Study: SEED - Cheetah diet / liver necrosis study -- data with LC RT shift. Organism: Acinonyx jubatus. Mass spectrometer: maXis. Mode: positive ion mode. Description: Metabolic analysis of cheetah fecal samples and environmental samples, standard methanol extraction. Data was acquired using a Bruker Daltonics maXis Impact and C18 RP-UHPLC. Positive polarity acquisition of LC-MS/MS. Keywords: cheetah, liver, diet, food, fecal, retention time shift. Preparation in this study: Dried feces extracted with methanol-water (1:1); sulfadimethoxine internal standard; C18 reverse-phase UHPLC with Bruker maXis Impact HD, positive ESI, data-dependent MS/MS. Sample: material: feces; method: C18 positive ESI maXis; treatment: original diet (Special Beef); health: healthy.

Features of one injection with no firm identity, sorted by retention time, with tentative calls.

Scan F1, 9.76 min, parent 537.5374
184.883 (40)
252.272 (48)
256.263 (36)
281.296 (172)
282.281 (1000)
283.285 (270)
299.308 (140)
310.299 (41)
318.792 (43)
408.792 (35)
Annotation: Tentatively N-[2-(hexadecanoylamino)ethyl]hexadecanamide, CCCCCCCCCCCCCCCC(=O)NCCNC(=O)CCCCCCCCCCCCCCC or a related isomer (C34H68N2O2, [M+H]+). Likely class: Fatty Acyls. Confidence 0.64.
Candidates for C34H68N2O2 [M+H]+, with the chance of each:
N-[2-(hexadecanoylamino)ethyl]hexadecanamide, CCCCCCCCCCCCCCCC(=O)NCCNC(=O)CCCCCCCCCCCCCCC 0.64
other 0.36
Assigned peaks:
281.296: C18H37N2+
282.281: C18H36NO+
299.308: C18H39N2O+

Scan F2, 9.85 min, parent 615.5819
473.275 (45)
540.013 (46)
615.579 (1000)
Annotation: Ion formula C38H76N2NaO2+; adduct and structure open. Another ion of the same compound would help confirm this.

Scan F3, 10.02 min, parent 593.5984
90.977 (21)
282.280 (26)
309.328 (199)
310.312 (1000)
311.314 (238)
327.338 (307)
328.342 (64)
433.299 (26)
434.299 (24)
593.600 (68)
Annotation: [M+H]+ of C38H76N2O2; probably CCCCCCCCCCCCCCCCCC(=O)NCCNC(=O)CCCCCCCCCCCCCCCCC or a near isomer. Likely class: Fatty Acyls. Confidence 0.75.
Candidates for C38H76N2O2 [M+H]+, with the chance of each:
CCCCCCCCCCCCCCCCCC(=O)NCCNC(=O)CCCCCCCCCCCCCCCCC 0.75
other 0.25
Assigned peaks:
309.328: C20H41N2+
310.312: C20H40NO+
327.338: C20H43N2O+
593.600: C38H77N2O2+ (precursor)

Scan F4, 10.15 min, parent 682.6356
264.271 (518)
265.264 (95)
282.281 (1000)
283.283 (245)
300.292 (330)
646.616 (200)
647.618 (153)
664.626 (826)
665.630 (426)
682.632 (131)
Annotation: Tentatively the lipid Cer 42:1;O4 (C42H83NO5, [M+H]+). Confidence 0.52.
Assigned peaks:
264.271: C18H34N+
282.281: C18H36NO+
300.292: C18H38NO2+
646.616: C42H80NO3+ (2 H2O lost)
664.626: C42H82NO4+ (H2O lost)
682.632: C42H84NO5+ (precursor)

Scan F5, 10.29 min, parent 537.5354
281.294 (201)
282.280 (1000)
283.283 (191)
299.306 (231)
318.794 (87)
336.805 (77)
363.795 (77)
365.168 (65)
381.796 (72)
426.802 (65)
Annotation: Tentatively N-[2-(hexadecanoylamino)ethyl]hexadecanamide, CCCCCCCCCCCCCCCC(=O)NCCNC(=O)CCCCCCCCCCCCCCC or a related isomer (C34H68N2O2, [M+H]+). Likely class: Fatty Acyls. Confidence 0.65.
Candidates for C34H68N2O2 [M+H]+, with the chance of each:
N-[2-(hexadecanoylamino)ethyl]hexadecanamide, CCCCCCCCCCCCCCCC(=O)NCCNC(=O)CCCCCCCCCCCCCCC 0.65
other 0.35
Assigned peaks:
281.294: C18H37N2+
282.280: C18H36NO+
299.306: C18H39N2O+

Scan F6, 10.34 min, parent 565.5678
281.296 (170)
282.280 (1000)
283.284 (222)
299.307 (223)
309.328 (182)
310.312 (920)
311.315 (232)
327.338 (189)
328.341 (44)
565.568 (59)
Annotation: [M+H]+ of C36H72N2O2; probably N-[2-(hexadecanoylamino)ethyl]octadecanamide, CCCCCCCCCCCCCCCCCC(=O)NCCNC(=O)CCCCCCCCCCCCCCC or a near isomer. Likely class: Fatty Acyls. Confidence 0.73.
Candidates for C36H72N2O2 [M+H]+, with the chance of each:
N-[2-(hexadecanoylamino)ethyl]octadecanamide, CCCCCCCCCCCCCCCCCC(=O)NCCNC(=O)CCCCCCCCCCCCCCC 0.73
other 0.27
Assigned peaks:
281.296: C18H37N2+
282.280: C18H36NO+
299.307: C18H39N2O+
309.328: C20H41N2+
310.312: C20H40NO+
327.338: C20H43N2O+
565.568: C36H73N2O2+ (precursor)

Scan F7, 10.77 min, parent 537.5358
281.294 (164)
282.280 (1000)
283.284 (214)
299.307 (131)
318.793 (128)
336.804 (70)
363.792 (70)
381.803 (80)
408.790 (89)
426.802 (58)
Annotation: Tentatively N-[2-(hexadecanoylamino)ethyl]hexadecanamide, CCCCCCCCCCCCCCCC(=O)NCCNC(=O)CCCCCCCCCCCCCCC or a related isomer (C34H68N2O2, [M+H]+). Likely class: Fatty Acyls. Confidence 0.65.
Candidates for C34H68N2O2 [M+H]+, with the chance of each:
N-[2-(hexadecanoylamino)ethyl]hexadecanamide, CCCCCCCCCCCCCCCC(=O)NCCNC(=O)CCCCCCCCCCCCCCC 0.65
other 0.35
Assigned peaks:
281.294: C18H37N2+
282.280: C18H36NO+
299.307: C18H39N2O+

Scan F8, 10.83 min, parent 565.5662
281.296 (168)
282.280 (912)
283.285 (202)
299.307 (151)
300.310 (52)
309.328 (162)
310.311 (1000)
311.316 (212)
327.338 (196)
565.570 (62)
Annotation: [M+H]+ of C36H72N2O2; probably N-[2-(hexadecanoylamino)ethyl]octadecanamide, CCCCCCCCCCCCCCCCCC(=O)NCCNC(=O)CCCCCCCCCCCCCCC or a near isomer. Likely class: Fatty Acyls. Confidence 0.73.
Candidates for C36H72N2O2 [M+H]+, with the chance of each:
N-[2-(hexadecanoylamino)ethyl]octadecanamide, CCCCCCCCCCCCCCCCCC(=O)NCCNC(=O)CCCCCCCCCCCCCCC 0.73
other 0.27
Assigned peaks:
281.296: C18H37N2+
282.280: C18H36NO+
299.307: C18H39N2O+
309.328: C20H41N2+
310.311: C20H40NO+
327.338: C20H43N2O+
565.570: C36H73N2O2+ (precursor)

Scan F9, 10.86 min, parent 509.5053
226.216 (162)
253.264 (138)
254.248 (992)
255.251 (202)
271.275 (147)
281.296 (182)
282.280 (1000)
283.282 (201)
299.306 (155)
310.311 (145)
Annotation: Tentatively N-[2-(tetradecanoylamino)ethyl]hexadecanamide, CCCCCCCCCCCCCCCC(=O)NCCNC(=O)CCCCCCCCCCCCC or a related isomer (C32H64N2O2, [M+H]+). Likely class: Fatty Acyls. Confidence 0.50.
Candidates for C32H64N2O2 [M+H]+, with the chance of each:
N-[2-(tetradecanoylamino)ethyl]hexadecanamide, CCCCCCCCCCCCCCCC(=O)NCCNC(=O)CCCCCCCCCCCCC 0.50
other 0.50
Assigned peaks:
226.216: C14H28NO+
253.264: C16H33N2+
254.248: C16H32NO+
271.275: C16H35N2O+
281.296: C18H37N2+
282.280: C18H36NO+
299.306: C18H39N2O+
310.311: C20H40NO+ (C12H25NO lost)

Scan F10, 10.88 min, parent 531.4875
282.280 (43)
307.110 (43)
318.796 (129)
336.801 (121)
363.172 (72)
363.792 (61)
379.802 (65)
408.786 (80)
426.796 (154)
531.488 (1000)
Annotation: Ion formula C32H64N2NaO2+; adduct and structure open. Another ion of the same compound would help confirm this.

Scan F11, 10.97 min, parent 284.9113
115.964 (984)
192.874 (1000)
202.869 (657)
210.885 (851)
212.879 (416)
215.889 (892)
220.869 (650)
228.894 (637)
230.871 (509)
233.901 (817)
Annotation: Likely inorganic or metal-containing ion. Confidence 0.80.

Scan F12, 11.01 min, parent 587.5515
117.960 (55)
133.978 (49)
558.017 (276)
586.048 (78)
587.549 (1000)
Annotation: Ion formula C36H72N2NaO2+; adduct and structure open. Another ion of the same compound would help confirm this.

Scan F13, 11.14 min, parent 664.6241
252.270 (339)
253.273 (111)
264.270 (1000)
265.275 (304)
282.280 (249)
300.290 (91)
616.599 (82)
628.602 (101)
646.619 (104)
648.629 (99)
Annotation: Likely formula C42H81NO4 ([M+H]+, ion C42H82NO4+). A better scan would help confirm this. Confidence 0.82.
Assigned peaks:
252.270: C17H34N+
264.270: C18H34N+
282.280: C18H36NO+
300.290: C18H38NO2+
616.599: C41H78NO2+ (CH4O2 lost)
628.602: C42H78NO2+ (2 H2O lost)
646.619: C42H80NO3+ (H2O lost)

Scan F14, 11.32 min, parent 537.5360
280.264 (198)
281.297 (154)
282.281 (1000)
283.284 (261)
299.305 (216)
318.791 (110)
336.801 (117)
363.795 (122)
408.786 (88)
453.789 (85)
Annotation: Tentatively N-[2-(hexadecanoylamino)ethyl]hexadecanamide, CCCCCCCCCCCCCCCC(=O)NCCNC(=O)CCCCCCCCCCCCCCC or a related isomer (C34H68N2O2, [M+H]+). Likely class: Fatty Acyls. Confidence 0.63.
Candidates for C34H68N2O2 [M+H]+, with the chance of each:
N-[2-(hexadecanoylamino)ethyl]hexadecanamide, CCCCCCCCCCCCCCCC(=O)NCCNC(=O)CCCCCCCCCCCCCCC 0.63
other 0.37
Assigned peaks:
280.264: C18H34NO+
281.297: C18H37N2+
282.281: C18H36NO+
299.305: C18H39N2O+

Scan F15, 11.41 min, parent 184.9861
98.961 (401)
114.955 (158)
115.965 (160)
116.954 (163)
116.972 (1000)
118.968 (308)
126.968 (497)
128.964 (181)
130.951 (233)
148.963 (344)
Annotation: Likely inorganic or metal-containing ion. Confidence 0.80.
